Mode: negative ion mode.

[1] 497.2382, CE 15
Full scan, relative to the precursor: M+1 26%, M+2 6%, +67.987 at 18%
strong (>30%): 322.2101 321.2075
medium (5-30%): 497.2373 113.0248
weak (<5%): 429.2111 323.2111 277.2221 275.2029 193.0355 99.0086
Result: Precursor loses C6H8O6 to 321.2075. Observed at 196 s.

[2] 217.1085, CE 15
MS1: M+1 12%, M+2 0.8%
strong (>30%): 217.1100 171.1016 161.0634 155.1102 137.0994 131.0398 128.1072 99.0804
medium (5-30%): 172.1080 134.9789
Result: Ion formula C10H17O5-; adduct and structure open. A better scan would help confirm this. Much of the strong signal is not assigned to this ion. Observed at 197 s.

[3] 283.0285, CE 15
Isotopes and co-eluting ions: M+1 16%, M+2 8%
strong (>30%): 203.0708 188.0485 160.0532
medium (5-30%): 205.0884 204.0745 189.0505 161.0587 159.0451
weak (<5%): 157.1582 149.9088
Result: Best ion formula, uncertain: C12H11O6S-. A better scan would help confirm this. Estimated probability 0.78. Observed at 198 s.
Peaks: 203.0708 C12H11O3- loss of SO3; 159.0451 C10H7O2- loss of C2H4O4S

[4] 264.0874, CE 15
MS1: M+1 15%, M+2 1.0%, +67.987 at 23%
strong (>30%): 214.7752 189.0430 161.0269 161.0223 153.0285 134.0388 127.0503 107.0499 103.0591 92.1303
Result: Best ion formula, uncertain: C13H14NO5-. Much of the strong signal is not assigned to this ion. Observed at 201 s.

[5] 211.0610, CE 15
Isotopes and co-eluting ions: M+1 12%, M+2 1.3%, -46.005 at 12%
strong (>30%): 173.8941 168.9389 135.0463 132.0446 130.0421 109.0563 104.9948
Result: Best ion formula, uncertain: C10H11O5-. Much of the strong signal is not assigned to this ion. Observed at 203 s.

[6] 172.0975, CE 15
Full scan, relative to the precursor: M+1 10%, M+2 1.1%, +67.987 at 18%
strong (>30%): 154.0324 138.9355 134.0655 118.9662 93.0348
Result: Best ion formula, uncertain: C8H14NO3-. A better scan would help confirm this. Much of the strong signal is not assigned to this ion. Observed at 203 s.

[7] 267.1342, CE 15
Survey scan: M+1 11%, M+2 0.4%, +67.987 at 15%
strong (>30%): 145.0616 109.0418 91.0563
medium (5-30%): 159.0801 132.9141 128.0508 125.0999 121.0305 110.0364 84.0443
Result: Likely formula C13H20N2O4 ([M-H]-, ion C13H19N2O4-). A better scan would help confirm this. Estimated probability 0.76. Observed at 205 s.
Peaks: 145.0616 C5H9N2O3- loss of C8H10O; 128.0508 C9H6N- loss of C4H13NO4; 121.0305 C7H5O2- loss of C6H14N2O2; 109.0418 C5H5N2O- loss of C8H14O3; 91.0563 C7H7- loss of C6H12N2O4; 84.0443 C4H6NO- loss of C9H13NO3

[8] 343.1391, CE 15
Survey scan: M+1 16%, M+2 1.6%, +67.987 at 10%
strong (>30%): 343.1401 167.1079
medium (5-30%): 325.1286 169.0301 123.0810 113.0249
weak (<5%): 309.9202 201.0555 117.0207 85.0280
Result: Likely formula C16H24O8 ([M-H]-, ion C16H23O8-). Estimated probability 0.75. Observed at 208 s.
Peaks: 343.1401 precursor; 325.1286 C16H21O7- loss of H2O; 167.1079 C10H15O2- loss of C6H8O6; 123.0810 C8H11O-; 117.0207 C4H5O4-; 113.0249 C5H5O3-

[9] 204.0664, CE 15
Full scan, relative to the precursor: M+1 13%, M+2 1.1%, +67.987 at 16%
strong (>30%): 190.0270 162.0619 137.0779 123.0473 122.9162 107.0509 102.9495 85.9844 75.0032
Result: Ion formula C11H10NO3-; adduct and structure open. A better scan would help confirm this. Much of the strong signal is not assigned to this ion. Observed at 211 s.

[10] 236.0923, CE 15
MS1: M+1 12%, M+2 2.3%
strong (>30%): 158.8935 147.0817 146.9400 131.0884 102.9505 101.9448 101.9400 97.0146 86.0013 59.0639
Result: Best ion formula, uncertain: C12H14NO4-. A better scan would help confirm this. Much of the strong signal is not assigned to this ion. Observed at 211 s.

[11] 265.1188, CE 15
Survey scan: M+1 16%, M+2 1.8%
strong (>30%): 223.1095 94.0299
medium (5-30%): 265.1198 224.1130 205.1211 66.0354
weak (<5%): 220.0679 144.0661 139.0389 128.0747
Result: Likely formula C13H18N2O4 ([M-H]-, ion C13H17N2O4-). Estimated probability 0.88. Observed at 213 s.
Ranked candidates for C13H18N2O4 [M-H]-: CC(=O)NC(CCCCn1cccc1C=O)C(=O)O (in silico) 19%; CC(=O)NC(CCCCn1ccccc1=O)C(=O)O (in silico) 3%; other 78%
Peaks: 265.1198 precursor; 223.1095 C11H15N2O3- loss of C2H2O; 144.0661 C6H10NO3- loss of C7H7NO; 139.0389 C7H7O3- loss of C6H10N2O; 94.0299 C5H4NO- loss of C8H13NO3; 66.0354 C4H4N- loss of C9H13NO4

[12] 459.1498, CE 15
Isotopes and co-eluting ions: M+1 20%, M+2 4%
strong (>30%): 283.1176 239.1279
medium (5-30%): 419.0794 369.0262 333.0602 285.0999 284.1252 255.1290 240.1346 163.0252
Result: Best ion formula, uncertain: C20H27O12-. Estimated probability 0.78. Observed at 214 s.
Peaks: 285.0999 C13H17O7- loss of C7H10O5; 283.1176 C14H19O6- loss of C6H8O6; 239.1279 C13H19O4-; 163.0252 C5H7O6-

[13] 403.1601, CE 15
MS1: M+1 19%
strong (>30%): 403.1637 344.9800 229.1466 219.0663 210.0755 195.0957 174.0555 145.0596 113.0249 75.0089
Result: Best ion formula, uncertain: C18H27O10-. Another ion of the same compound would help confirm this. Observed at 215 s.

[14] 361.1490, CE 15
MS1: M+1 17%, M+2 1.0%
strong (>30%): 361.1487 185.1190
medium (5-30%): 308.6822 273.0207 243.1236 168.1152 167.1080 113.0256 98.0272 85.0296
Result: Best ion formula, uncertain: C16H25O9-. Estimated probability 0.59. Observed at 216 s.
Peaks: 361.1487 precursor; 243.1236 C12H19O5- loss of C4H6O4; 185.1190 C10H17O3- loss of C6H8O6; 167.1080 C10H15O2- loss of C6H10O7; 113.0256 C5H5O3-; 85.0296 C4H5O2-

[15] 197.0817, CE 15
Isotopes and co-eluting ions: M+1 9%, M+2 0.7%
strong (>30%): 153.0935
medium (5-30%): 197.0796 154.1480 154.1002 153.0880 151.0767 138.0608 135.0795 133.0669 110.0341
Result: Best ion formula, uncertain: C10H13O4-. Estimated probability 0.84. Observed at 217 s.
Peaks: 153.0935 C9H13O2- loss of CO2; 151.0767 C9H11O2- loss of CH2O2; 133.0669 C9H9O- loss of CH2O2 + H2O

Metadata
MS platform: Waters SYNAPT G2-S
